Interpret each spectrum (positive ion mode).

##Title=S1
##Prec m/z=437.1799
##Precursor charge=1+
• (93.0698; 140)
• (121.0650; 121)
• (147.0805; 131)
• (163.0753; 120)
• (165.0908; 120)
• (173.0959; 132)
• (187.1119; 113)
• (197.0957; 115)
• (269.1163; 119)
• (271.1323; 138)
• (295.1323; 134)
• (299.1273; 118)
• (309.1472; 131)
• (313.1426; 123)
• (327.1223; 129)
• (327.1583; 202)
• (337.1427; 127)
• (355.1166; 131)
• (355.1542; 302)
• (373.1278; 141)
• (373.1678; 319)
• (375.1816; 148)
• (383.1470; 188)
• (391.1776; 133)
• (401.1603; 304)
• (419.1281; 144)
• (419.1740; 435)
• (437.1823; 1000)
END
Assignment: By mass alone: 121.0650 C8H9O+, 93.0698 C7H9+. RT = 5.0 min

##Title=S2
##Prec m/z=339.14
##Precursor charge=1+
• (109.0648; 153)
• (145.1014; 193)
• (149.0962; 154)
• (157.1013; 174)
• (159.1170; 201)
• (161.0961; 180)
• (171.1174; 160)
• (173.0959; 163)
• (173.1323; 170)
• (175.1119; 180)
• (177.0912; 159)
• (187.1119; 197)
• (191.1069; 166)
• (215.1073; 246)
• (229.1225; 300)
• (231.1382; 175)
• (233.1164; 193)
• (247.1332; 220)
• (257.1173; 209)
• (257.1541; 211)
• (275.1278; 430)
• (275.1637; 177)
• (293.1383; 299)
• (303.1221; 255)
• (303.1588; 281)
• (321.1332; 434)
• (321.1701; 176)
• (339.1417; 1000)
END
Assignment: Probably not a sample metabolite as such: calcium adduct ion, CaC17H28O2Cl+. Confidence 0.60. RT = 5.1 min

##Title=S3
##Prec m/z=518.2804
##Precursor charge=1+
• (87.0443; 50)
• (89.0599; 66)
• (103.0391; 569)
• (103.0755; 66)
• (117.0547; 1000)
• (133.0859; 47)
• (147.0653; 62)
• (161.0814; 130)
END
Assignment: By mass alone: 117.0547 C5H9O3+, 103.0755 C5H11O2+, 103.0391 C4H7O3+, 89.0599 C4H9O2+. RT = 4.9 min

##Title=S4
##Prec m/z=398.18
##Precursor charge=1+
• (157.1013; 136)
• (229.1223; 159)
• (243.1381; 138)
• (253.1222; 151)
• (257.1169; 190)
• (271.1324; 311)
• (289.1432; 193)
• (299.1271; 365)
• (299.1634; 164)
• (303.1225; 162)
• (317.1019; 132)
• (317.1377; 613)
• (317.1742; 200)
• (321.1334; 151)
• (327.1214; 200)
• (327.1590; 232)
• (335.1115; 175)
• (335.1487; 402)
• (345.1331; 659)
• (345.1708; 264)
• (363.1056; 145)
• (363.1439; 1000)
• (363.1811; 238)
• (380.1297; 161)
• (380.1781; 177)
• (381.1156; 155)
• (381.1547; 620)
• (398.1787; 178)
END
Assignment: By mass alone: 157.1013 C12H13+. RT = 4.9 min

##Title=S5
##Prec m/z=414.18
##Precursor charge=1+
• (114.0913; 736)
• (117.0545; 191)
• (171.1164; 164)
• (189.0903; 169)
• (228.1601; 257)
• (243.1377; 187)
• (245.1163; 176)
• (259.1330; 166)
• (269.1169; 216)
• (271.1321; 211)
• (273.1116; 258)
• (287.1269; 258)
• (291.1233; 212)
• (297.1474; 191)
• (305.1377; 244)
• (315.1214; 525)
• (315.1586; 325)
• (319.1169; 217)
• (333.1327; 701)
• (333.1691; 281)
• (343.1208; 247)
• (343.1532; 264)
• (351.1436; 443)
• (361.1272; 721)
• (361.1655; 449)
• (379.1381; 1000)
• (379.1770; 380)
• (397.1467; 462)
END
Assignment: Reads as metal adduct ion. Confidence 0.60. RT = 4.9 min

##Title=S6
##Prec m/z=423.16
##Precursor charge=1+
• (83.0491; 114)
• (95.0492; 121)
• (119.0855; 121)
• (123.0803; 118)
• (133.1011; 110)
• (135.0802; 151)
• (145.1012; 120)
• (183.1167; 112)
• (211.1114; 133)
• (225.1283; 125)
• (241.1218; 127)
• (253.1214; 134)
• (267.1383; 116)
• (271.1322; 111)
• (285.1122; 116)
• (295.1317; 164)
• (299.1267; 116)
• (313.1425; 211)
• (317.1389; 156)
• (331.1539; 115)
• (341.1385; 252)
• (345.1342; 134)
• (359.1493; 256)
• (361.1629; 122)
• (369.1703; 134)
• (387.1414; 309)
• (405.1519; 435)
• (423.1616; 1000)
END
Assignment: Probably not a sample metabolite as such: calcium adduct ion, CaC16H33NO7S+. This scan alone may not settle the call. Confidence 0.80. RT = 4.8 min

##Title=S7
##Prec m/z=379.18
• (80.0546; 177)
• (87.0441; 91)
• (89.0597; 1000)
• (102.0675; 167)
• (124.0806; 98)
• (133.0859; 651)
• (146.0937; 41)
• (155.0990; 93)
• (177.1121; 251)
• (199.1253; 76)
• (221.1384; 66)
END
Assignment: By mass alone: 133.0859 C6H13O3+, 89.0597 C4H9O2+, 87.0441 C4H7O2+. Possible markers: 133.0859 (polyethylene glycol unit), 89.0597 (polyethylene glycol unit). RT = 5.0 min

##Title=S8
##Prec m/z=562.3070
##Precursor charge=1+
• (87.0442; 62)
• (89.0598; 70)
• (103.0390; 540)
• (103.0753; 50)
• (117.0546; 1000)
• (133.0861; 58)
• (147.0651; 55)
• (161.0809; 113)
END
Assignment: By mass alone: 133.0861 C6H13O3+, 117.0546 C5H9O3+, 103.0390 C4H7O3+, 89.0598 C4H9O2+, 87.0442 C4H7O2+. RT = 5.1 min

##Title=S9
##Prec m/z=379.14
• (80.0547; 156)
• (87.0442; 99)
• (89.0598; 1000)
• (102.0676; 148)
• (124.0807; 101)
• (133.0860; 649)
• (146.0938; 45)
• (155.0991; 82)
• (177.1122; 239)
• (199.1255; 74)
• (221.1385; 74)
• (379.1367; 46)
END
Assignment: By mass alone: 133.0860 C6H13O3+, 89.0598 C4H9O2+, 87.0442 C4H7O2+. Possible markers: 133.0860 (polyethylene glycol unit), 89.0598 (polyethylene glycol unit). RT = 5.0 min

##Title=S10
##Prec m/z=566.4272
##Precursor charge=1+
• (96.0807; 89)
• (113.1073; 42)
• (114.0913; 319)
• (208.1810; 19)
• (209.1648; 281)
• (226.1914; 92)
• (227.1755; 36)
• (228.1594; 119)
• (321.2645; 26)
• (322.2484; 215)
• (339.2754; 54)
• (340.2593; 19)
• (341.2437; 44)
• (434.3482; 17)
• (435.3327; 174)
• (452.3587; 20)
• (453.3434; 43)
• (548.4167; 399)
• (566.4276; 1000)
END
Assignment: By mass alone: 114.0913 C6H12NO+, 113.1073 C6H13N2+, 96.0807 C6H10N+. RT = 4.9 min

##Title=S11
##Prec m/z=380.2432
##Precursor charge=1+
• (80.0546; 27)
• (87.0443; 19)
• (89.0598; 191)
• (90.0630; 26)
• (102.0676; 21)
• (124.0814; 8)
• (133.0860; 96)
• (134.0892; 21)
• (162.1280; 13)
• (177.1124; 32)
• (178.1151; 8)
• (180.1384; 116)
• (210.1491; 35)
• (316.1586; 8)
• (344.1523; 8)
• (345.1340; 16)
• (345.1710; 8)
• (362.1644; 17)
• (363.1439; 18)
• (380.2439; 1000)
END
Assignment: By mass alone: 162.1280 C11H16N+, 133.0860 C6H13O3+, 89.0598 C4H9O2+, 87.0443 C4H7O2+. Possible markers: 133.0860 (polyethylene glycol unit), 89.0598 (polyethylene glycol unit). RT = 5.0 min

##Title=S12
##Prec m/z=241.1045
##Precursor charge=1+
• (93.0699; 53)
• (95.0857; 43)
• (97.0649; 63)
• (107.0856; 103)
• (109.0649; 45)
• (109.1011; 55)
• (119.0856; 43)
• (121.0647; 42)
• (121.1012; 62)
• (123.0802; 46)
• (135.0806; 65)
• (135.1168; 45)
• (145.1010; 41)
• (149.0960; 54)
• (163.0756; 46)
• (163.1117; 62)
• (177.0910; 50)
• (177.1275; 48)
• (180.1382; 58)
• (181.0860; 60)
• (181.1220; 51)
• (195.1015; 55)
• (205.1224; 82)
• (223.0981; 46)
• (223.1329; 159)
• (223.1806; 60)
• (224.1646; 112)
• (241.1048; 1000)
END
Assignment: By mass alone: 109.1011 C8H13+, 97.0649 C6H9O+, 95.0857 C7H11+. RT = 5.1 min

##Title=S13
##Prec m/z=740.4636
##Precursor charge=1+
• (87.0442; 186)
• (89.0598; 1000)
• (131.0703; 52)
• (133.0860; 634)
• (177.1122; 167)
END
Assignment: By mass alone: 133.0860 C6H13O3+, 131.0703 C6H11O3+, 89.0598 C4H9O2+, 87.0442 C4H7O2+. Possible markers: 133.0860 (polyethylene glycol unit), 89.0598 (polyethylene glycol unit). RT = 5.0 min

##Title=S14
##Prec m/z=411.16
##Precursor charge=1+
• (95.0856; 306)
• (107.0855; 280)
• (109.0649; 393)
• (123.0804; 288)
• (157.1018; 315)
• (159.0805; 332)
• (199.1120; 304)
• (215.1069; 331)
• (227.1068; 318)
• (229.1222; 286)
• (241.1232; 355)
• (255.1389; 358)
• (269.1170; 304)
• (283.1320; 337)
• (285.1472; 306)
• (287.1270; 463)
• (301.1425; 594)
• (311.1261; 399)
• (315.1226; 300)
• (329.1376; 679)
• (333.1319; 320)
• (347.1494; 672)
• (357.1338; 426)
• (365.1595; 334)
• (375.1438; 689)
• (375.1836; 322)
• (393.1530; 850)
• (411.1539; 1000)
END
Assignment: Probably not a sample metabolite as such: calcium adduct ion, CaC15H33NO7S+. Confidence 0.55. RT = 5.0 min

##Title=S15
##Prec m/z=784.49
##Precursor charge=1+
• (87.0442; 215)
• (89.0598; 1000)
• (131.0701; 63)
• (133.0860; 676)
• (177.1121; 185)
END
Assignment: By mass alone: 133.0860 C6H13O3+, 89.0598 C4H9O2+, 87.0442 C4H7O2+. Possible markers: 133.0860 (polyethylene glycol unit), 89.0598 (polyethylene glycol unit). RT = 5.1 min

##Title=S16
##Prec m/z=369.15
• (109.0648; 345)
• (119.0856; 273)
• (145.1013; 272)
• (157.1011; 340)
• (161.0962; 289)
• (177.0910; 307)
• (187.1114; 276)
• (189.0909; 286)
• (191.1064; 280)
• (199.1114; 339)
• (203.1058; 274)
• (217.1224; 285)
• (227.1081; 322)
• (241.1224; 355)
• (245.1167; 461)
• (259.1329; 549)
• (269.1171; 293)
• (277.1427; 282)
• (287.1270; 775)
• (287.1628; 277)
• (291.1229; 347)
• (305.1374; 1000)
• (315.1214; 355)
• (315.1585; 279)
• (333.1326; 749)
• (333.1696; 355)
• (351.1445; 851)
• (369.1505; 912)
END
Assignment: By mass alone: 157.1011 C12H13+, 145.1013 C11H13+, 119.0856 C9H11+, 109.0648 C7H9O+. RT = 4.9 min

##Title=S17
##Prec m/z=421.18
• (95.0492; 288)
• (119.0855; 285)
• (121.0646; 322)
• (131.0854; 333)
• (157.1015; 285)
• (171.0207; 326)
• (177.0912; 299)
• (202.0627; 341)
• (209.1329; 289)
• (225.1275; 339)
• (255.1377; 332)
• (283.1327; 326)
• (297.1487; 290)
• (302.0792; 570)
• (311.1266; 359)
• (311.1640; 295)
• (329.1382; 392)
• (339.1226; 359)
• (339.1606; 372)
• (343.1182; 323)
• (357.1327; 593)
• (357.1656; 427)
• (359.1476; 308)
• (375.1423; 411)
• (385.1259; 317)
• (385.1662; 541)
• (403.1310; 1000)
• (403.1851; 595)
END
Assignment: By mass alone: 157.1015 C12H13+, 131.0854 C10H11+, 119.0855 C9H11+, 95.0492 C6H7O+. RT = 5.0 min

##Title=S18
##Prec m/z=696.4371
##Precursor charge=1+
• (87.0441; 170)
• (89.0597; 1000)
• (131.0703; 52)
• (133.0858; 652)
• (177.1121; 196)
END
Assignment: By mass alone: 133.0858 C6H13O3+, 131.0703 C6H11O3+, 89.0597 C4H9O2+, 87.0441 C4H7O2+. Possible markers: 133.0858 (polyethylene glycol unit), 89.0597 (polyethylene glycol unit). RT = 4.9 min

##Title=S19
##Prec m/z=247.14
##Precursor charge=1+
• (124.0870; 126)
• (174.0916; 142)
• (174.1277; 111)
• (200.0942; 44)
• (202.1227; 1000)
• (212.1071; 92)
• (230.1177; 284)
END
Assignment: By mass alone: 174.1277 C12H16N+, 124.0870 C6H10N3+. RT = 5.1 min

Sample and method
Source given for the study: environmental samples
Instrument: Q Exactive
Material: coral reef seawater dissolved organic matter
Extract: PPL solid phase extraction
Setting: coral reef
Project: Coral Reef DOM - HRAMP
